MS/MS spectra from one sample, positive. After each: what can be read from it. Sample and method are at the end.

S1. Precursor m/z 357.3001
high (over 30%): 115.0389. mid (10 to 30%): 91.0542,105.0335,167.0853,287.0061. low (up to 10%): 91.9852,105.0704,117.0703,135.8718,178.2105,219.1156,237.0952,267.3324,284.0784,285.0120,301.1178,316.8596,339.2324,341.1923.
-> Ion formula probably C21H41O4+. A better scan would help confirm this. Estimated probability 0.72. Observed at 862 s.
Peaks:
  m/z 91.0542 C7H7+
  m/z 105.0335 C7H5O+
  m/z 105.0704 C8H9+
  m/z 115.0389 C5H7O3+
  m/z 117.0703 C9H9+

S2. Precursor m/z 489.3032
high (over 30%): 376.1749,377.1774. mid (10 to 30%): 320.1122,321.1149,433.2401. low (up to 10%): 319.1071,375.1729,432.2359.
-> Ion formula probably C29H44O4P+. The selected precursor is its M+2 isotope peak. Observed at 798 s.

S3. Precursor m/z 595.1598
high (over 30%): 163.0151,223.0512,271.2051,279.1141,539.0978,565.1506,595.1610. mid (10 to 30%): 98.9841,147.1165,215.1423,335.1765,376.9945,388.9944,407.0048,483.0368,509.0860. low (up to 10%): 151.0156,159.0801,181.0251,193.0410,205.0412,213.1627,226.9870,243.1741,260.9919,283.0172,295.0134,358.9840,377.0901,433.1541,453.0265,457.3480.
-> Precursor loses CH2O to 565.1506, C4H8 to 539.0978. Low-mass fragments fit 147.1165 C11H15+. Observed at 773 s.

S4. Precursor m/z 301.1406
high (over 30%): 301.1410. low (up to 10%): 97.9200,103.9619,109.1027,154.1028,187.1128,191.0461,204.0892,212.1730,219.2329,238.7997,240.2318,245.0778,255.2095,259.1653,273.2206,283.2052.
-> Composition C16H22NaO4+; not identified further. A better scan would help confirm this. Observed at 746 s.

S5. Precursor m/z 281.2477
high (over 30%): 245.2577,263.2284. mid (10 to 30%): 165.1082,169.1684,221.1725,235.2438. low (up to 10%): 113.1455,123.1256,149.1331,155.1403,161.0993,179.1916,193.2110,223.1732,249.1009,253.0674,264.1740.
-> Composition C18H33O2+; not identified further. A better scan would help confirm this. Some main peaks are unassigned, so the spectrum may be mixed. Observed at 848 s.

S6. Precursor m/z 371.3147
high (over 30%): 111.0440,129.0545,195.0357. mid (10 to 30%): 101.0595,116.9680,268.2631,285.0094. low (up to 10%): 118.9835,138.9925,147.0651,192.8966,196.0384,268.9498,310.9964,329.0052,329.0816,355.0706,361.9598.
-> Composition C22H43O4+; not identified further. Observed at 750 s.

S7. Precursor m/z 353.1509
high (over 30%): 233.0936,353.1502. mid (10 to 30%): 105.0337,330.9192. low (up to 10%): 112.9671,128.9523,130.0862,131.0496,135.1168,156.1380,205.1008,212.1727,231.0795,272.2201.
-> Low-mass fragments fit 135.1168 C10H15+, 130.0862 C6H12NO2+. Observed at 740 s.

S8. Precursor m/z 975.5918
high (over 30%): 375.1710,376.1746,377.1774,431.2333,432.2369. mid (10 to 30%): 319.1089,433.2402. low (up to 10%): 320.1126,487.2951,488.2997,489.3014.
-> Ion formula probably C58H87O8P2+. The selected precursor is its M+2 isotope peak. Estimated probability 0.77. Observed at 803 s.

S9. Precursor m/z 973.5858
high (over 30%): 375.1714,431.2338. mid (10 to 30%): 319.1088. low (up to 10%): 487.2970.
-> Ion formula probably C58H87O8P2+. Estimated probability 0.83. Observed at 802 s.
Ranked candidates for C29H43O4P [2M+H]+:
  30% CC(C)(C)c1cc2c(c(C(C)(C)C)c1)OP(=O)(O)Oc1c(cc(C(C)(C)C)cc1C(C)(C)C)C2
  70% something else
Peaks:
  m/z 319.1088 C17H20O4P+
  m/z 375.1714 C21H28O4P+

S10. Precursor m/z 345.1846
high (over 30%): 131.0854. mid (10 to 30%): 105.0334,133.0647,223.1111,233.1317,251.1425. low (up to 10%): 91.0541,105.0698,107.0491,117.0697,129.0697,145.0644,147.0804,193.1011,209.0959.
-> Ion formula probably C24H25O2+. Estimated probability 0.84. Observed at 743 s.
Peaks:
  m/z 91.0541 C7H7+
  m/z 105.0334 C7H5O+
  m/z 105.0698 C8H9+
  m/z 107.0491 C7H7O+
  m/z 117.0697 C9H9+
  m/z 129.0697 C10H9+
  m/z 131.0854 C10H11+
  m/z 133.0647 C9H9O+
  m/z 145.0644 C10H9O+
  m/z 147.0804 C10H11O+
  m/z 209.0959 C15H13O+
  m/z 223.1111 C16H15O+
  m/z 233.1317 C18H17+
  m/z 251.1425 C18H19O+

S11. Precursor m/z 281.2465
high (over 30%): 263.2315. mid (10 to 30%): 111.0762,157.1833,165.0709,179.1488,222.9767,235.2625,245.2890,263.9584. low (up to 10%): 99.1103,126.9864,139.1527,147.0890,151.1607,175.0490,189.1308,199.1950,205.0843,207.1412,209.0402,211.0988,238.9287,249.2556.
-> Composition C18H33O2+; not identified further. A better scan would help confirm this. Some main peaks are unassigned, so the spectrum may be mixed. Observed at 789 s.

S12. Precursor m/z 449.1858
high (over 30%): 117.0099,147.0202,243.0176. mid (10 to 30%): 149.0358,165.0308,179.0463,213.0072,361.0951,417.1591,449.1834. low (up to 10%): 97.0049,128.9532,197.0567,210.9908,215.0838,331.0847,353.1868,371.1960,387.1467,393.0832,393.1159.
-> Ion formula probably C20H35O7P2+. Estimated probability 0.58. Observed at 861 s.
Peaks:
  m/z 97.0049 CH6O3P+
  m/z 147.0202 C5H8O3P+
  m/z 149.0358 C5H10O3P+
  m/z 165.0308 C5H10O4P+
  m/z 179.0463 C6H12O4P+
  m/z 210.9908 C5H9O5P2+
  m/z 213.0072 C5H11O5P2+
  m/z 243.0176 C6H13O6P2+
  m/z 331.0847 C14H21O5P2+
  m/z 353.1868 C19H30O4P+
  m/z 361.0951 C15H23O6P2+
  m/z 387.1467 C18H29O5P2+
  m/z 417.1591 C19H31O6P2+
  m/z 449.1834 C20H35O7P2+ (precursor)

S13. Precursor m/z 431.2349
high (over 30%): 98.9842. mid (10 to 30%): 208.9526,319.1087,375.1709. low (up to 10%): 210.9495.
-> Precursor loses C4H8 to 375.1709. Candidate ion formulas, none certain: C25H36O4P+ 0.23. Observed at 840 s.

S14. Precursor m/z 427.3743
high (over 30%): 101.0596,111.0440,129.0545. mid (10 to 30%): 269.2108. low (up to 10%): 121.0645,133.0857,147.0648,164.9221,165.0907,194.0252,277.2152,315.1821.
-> Low-mass fragments fit 111.0440 C6H7O2+, 101.0596 C5H9O2+. Observed at 789 s.

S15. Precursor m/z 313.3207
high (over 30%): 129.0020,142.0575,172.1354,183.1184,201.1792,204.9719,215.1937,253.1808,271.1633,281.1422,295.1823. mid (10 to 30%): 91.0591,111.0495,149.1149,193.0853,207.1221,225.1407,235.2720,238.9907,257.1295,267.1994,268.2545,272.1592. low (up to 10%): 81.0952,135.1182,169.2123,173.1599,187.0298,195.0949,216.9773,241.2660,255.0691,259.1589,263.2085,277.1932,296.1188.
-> Composition C19H41N2O+; not identified further. A better scan would help confirm this. Observed at 753 s.

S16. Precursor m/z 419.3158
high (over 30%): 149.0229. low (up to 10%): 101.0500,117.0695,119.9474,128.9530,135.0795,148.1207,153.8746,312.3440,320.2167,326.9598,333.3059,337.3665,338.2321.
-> Ion formula probably C26H43O4+. Likely class: Benzene and substituted derivatives. Estimated probability 0.75. Observed at 865 s.
Peaks:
  m/z 117.0695 C9H9+
  m/z 135.0795 C9H11O+
  m/z 149.0229 C8H5O3+

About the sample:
Species: Homo sapiens
Mass spectrometer: LTQ Orbitrap Velos
Treatment: pandemic H1N1 influenza virus (Cal04)
Extract: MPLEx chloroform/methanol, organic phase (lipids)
Strain: Calu-3
Time: 36 h
Material: cultured lung cells, lipid extract
Method: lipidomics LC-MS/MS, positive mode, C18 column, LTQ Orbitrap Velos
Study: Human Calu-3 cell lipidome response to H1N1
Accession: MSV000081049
